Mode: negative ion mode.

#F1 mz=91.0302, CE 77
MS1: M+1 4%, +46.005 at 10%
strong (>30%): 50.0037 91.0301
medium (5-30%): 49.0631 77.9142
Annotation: C5H3N2-; most likely C5H4N2 as [M-H]-. No structure assigned. tR 2.9 min.

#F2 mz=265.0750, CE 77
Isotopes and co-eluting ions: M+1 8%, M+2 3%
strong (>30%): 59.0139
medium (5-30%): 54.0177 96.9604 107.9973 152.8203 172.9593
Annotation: Best ion formula, uncertain: C10H17O6S-. (p = 0.51). tR 2.9 min.
Fragment ions: 59.0139 C2H3O2-; 96.9604 HO4S-

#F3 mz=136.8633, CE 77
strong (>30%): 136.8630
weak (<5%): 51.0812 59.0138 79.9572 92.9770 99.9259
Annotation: Reads as inorganic or metal-containing ion. (p = 0.80). tR 2.9 min.

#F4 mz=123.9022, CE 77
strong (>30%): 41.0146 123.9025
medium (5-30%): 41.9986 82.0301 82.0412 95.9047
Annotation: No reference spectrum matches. Formula: undetermined. tR 2.9 min.

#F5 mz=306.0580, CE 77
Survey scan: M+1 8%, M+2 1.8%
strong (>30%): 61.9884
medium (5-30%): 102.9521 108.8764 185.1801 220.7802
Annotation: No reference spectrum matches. Formula candidates: C9H12N3O9- (45% of fragment height). tR 2.9 min.

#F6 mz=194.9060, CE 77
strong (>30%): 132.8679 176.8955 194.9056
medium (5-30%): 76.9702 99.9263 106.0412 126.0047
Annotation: Reads as inorganic or metal-containing ion. (p = 0.80). tR 2.9 min.

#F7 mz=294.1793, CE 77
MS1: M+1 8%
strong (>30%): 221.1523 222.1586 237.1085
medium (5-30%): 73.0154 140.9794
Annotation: Ion formula C17H25O4-; adduct and structure open. The selected precursor is its M+1 isotope peak. tR 2.9 min.

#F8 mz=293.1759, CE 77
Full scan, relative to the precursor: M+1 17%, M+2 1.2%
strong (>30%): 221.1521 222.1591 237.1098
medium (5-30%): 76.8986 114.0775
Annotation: Best ion formula, uncertain: C17H25O4-. Much of the strong signal is not assigned to this ion. tR 2.9 min.

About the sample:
Organism: Escherichia coli
Instrument: Thermo Orbitrap Exploris 240
Preparation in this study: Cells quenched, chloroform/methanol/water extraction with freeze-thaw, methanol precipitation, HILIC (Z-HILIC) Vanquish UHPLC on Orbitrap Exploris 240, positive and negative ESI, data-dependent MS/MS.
Sample: treatment: untreated growth control; time: 4 h; material: bacterial cell pellet; strain: clinical isolate
Title: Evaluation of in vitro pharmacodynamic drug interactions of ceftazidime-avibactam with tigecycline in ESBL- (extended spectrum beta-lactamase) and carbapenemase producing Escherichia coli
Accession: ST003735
